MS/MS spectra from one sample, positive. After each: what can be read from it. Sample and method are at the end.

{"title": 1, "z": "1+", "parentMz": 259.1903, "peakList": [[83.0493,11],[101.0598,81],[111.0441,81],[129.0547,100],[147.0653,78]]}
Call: [M+H]+ of C14H26O4; probably Mono(2-ethylhexyl) adipate, CCCCC(CC)COC(=O)CCCCC(=O)O or a near isomer. Class: Fatty Acyls. Confidence 0.82. RT 10.1 min.
Ranked candidates for C14H26O4 [M+H]+: Mono(2-ethylhexyl) adipate, CCCCC(CC)COC(=O)CCCCC(=O)O (20%) | Diisobutyl adipate, CC(C)COC(=O)CCCCC(=O)OCC(C)C (4%) | not listed (76%)
Peak formulas, by exact mass: 83.0493 C5H7O+ | 101.0598 C5H9O2+ | 111.0441 C6H7O2+ | 129.0547 C6H9O3+ | 147.0653 C6H11O4+

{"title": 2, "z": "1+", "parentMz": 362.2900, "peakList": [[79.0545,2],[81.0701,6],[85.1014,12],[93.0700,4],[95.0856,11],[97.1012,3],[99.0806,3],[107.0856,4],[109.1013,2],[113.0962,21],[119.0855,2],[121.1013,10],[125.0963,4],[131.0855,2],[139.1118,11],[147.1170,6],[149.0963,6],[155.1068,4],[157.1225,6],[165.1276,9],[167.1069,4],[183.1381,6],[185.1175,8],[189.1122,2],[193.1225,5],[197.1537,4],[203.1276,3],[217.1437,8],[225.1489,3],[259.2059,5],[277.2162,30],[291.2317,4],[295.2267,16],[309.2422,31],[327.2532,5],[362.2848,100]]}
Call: Losses from the precursor: H2O + NH3 to 327.2532. Candidate ion formulas, none certain: C19H40NO5+ (100% of fragment height). If C19H40NO5+: main product ions: 327.2532 C19H35O4+, 309.2422 C19H33O3+, 295.2267 C18H31O3+, 291.2317 C19H31O2+, 277.2162 C18H29O2+, 259.2059 C18H27O+, 217.1437 C11H21O4+, 203.1276 C10H19O4+, 197.1537 C12H21O2+, 193.1225 C12H17O2+, 189.1122 C9H17O4+, 185.1175 C10H17O3+, 183.1381 C11H19O2+, 167.1069 C10H15O2+, 165.1276 C11H17O+, 157.1225 C9H17O2+, 155.1068 C9H15O2+, 149.0963 C10H13O+, 147.1170 C11H15+, 139.1118 C9H15O+, 131.0855 C10H11+, 125.0963 C8H13O+, 121.1013 C9H13+, 119.0855 C9H11+, 113.0962 C7H13O+, 109.1013 C8H13+, 107.0856 C8H11+, 99.0806 C6H11O+, 97.1012 C7H13+, 95.0856 C7H11+, 93.0700 C7H9+, 85.1014 C6H13+, 81.0701 C6H9+, 79.0545 C6H7+. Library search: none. RT 10.1 min.

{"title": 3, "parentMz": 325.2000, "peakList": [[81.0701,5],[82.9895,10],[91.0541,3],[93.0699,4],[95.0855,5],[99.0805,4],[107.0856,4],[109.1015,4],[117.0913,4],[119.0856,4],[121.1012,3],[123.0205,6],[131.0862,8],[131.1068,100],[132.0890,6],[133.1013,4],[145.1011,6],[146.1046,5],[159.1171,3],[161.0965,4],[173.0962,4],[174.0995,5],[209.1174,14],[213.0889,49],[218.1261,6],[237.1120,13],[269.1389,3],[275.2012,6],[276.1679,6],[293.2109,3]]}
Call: Best ion formula, uncertain: C18H29O5+. A better scan would help confirm this. Confidence 0.60. RT 10.1 min.
Peak formulas, by exact mass: 81.0701 C6H9+ | 93.0699 C7H9+ | 95.0855 C7H11+ | 109.1015 C8H13+ | 119.0856 C9H11+ | 131.0862 C10H11+ | 131.1068 C7H15O2+ | 145.1011 C11H13+ | 209.1174 C12H17O3+ | 237.1120 C13H17O4+ (C5H12O lost)

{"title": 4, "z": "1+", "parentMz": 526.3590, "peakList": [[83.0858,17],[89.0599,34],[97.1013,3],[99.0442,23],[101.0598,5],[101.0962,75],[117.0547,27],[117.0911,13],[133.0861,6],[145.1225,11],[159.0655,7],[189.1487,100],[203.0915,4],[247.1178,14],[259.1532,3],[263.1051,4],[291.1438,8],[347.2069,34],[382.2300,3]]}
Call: Tentatively bis[2-[2-(2-butoxyethoxy)ethoxy]ethyl] pentanedioate, CCCCOCCOCCOCCOC(=O)CCCC(=O)OCCOCCOCCOCCCC or a related isomer (C25H48O10, [M+NH4]+). Confidence 0.50. RT 10.1 min.
Ranked candidates for C25H48O10 [M+NH4]+: bis[2-[2-(2-butoxyethoxy)ethoxy]ethyl] pentanedioate, CCCCOCCOCCOCCOC(=O)CCCC(=O)OCCOCCOCCOCCCC (18%) | not listed (82%)
Peak formulas, by exact mass: 83.0858 C6H11+ | 89.0599 C4H9O2+ | 99.0442 C5H7O2+ | 101.0598 C5H9O2+ | 101.0962 C6H13O+ | 117.0547 C5H9O3+ | 117.0911 C6H13O2+ | 133.0861 C6H13O3+ | 145.1225 C8H17O2+ | 159.0655 C7H11O4+ | 189.1487 C10H21O3+ | 247.1178 C11H19O6+

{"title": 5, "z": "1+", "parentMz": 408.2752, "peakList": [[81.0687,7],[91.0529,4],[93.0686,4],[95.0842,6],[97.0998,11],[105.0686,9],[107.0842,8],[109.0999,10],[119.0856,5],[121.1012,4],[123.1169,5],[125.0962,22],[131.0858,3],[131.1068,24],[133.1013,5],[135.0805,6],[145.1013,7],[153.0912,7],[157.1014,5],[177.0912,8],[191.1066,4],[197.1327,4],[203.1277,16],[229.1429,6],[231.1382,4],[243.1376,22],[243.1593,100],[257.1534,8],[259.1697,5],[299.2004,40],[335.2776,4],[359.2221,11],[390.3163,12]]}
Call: Ion C23H38NO5+, likely [M+NH4]+ of C23H34O5; structure open. Confidence 0.78. RT 10.2 min.
Peak formulas, by exact mass: 119.0856 C9H11+ | 123.1169 C9H15+ | 125.0962 C8H13O+ | 131.1068 C7H15O2+ | 133.1013 C10H13+ | 135.0805 C9H11O+ | 145.1013 C11H13+ | 153.0912 C9H13O2+ | 157.1014 C12H13+ | 177.0912 C11H13O2+ | 197.1327 C15H17+ | 203.1277 C10H19O4+ | 229.1429 C12H21O4+ | 231.1382 C15H19O2+ | 243.1593 C13H23O4+ | 259.1697 C17H23O2+ | 299.2004 C20H27O2+ | 359.2221 C22H31O4+ (CH7NO lost)

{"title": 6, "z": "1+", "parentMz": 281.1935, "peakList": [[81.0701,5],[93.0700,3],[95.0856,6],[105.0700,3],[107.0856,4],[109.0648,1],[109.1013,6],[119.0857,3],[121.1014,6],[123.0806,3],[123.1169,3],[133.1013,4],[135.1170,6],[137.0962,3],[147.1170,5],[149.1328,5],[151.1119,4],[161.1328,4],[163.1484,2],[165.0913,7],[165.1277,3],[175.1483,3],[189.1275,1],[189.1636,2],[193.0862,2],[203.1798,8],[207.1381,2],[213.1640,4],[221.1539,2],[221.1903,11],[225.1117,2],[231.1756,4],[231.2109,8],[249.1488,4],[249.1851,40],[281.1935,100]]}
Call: Low-mass fragments fit 165.1277 C11H17O+, 163.1484 C12H19+, 161.1328 C12H17+, 151.1119 C10H15O+, 149.1328 C11H17+, 147.1170 C11H15+, 137.0962 C9H13O+, 135.1170 C10H15+, 133.1013 C10H13+, 123.1169 C9H15+, 123.0806 C8H11O+, 121.1014 C9H13+, 119.0857 C9H11+, 109.1013 C8H13+, 107.0856 C8H11+, 105.0700 C8H9+, 95.0856 C7H11+, 93.0700 C7H9+, 81.0701 C6H9+. No formula scored well. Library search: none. RT 10.3 min.

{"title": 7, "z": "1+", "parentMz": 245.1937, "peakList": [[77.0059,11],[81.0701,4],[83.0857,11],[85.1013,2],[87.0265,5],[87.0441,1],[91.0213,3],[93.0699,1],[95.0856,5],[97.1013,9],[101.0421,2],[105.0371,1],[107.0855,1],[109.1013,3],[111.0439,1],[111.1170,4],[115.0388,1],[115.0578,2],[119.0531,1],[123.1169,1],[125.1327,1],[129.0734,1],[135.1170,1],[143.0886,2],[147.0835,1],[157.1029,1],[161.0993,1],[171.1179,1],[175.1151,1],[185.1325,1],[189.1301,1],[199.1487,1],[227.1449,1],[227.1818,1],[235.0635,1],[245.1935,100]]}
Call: Ion C14H29OS+, likely [M+H]+ of C14H28OS; structure open. Confidence 0.88. RT 10.3 min.
Peak formulas, by exact mass: 77.0059 C2H5OS+ | 81.0701 C6H9+ | 83.0857 C6H11+ | 85.1013 C6H13+ | 87.0265 C4H7S+ | 91.0213 C3H7OS+ | 93.0699 C7H9+ | 95.0856 C7H11+ | 97.1013 C7H13+ | 101.0421 C5H9S+ | 105.0371 C4H9OS+ | 107.0855 C8H11+ | 109.1013 C8H13+ | 111.1170 C8H15+ | 115.0578 C6H11S+ | 119.0531 C5H11OS+ | 123.1169 C9H15+ | 125.1327 C9H17+ | 129.0734 C7H13S+ | 143.0886 C8H15S+ | 147.0835 C7H15OS+ (C7H14 lost) | 161.0993 C8H17OS+ (C6H12 lost) | 175.1151 C9H19OS+ (C5H10 lost) | 189.1301 C10H21OS+ (C4H8 lost) | 245.1935 precursor

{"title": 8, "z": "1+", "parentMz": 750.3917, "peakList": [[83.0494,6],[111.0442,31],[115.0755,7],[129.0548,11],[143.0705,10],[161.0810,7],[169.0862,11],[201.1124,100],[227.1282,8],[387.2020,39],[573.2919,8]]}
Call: Ion C35H60NO16+, likely [M+NH4]+ of C35H56O16; structure open. Confidence 0.88. RT 10.3 min.
Peak formulas, by exact mass: 83.0494 C5H7O+ | 111.0442 C6H7O2+ | 115.0755 C6H11O2+ | 129.0548 C6H9O3+ | 143.0705 C7H11O3+ | 161.0810 C7H13O4+ | 169.0862 C9H13O3+ | 201.1124 C10H17O4+ | 227.1282 C12H19O4+ | 387.2020 C19H31O8+ | 573.2919 C28H45O12+

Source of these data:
Source given for the study: environmental samples
Mass spectrometer: Q Exactive
Sample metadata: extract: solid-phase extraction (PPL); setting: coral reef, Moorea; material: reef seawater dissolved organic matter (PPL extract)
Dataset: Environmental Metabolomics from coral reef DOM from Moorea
